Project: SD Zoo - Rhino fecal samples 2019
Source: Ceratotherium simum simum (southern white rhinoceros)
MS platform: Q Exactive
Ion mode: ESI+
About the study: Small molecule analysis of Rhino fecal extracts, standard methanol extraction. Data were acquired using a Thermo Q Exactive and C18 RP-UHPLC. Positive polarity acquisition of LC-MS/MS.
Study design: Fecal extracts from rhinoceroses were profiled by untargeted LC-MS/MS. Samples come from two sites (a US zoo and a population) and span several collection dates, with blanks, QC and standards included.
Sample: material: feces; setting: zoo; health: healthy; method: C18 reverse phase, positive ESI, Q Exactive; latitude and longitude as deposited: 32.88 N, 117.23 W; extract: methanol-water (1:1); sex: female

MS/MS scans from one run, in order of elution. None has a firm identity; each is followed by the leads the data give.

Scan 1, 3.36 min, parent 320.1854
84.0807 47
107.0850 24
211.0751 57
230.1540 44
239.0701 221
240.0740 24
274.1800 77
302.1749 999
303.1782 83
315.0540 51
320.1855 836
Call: C18H26NO4+; most likely C18H25NO4 as [M+H]+. No structure assigned. Confidence 0.74.
Annotated peaks: 84.0807 = C5H10N+ | 230.1540 = C15H20NO+ loss of C3H6O3 | 274.1800 = C17H24NO2+ loss of CH2O2 | 302.1749 = C18H24NO3+ loss of H2O | 320.1855 = C18H26NO4+ precursor

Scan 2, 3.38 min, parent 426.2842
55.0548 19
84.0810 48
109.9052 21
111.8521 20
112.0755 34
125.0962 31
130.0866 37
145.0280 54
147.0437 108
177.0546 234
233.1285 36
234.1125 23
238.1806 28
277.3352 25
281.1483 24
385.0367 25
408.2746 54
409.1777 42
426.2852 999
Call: Tentative composition C23H40NO6+. A better scan would help confirm this. Confidence 0.70.
Annotated peaks: 55.0548 = C4H7+ | 84.0810 = C5H10N+ | 112.0755 = C6H10NO+ | 125.0962 = C8H13O+ | 130.0866 = C6H12NO2+ | 145.0280 = C9H5O2+ | 147.0437 = C9H7O2+ | 177.0546 = C10H9O3+ | 234.1125 = C13H16NO3+ | 238.1806 = C14H24NO2+ | 408.2746 = C23H38NO5+ loss of H2O | 426.2852 = C23H40NO6+ precursor

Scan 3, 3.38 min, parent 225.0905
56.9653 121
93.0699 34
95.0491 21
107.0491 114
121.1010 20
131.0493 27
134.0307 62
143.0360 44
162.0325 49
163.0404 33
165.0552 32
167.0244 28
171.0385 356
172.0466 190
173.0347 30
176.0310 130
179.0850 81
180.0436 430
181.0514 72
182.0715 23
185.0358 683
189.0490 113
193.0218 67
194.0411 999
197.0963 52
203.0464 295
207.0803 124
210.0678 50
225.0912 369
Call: Composition C15H13O2+; not identified further. A better scan would help confirm this. Some main peaks are unassigned, so the spectrum may be mixed.
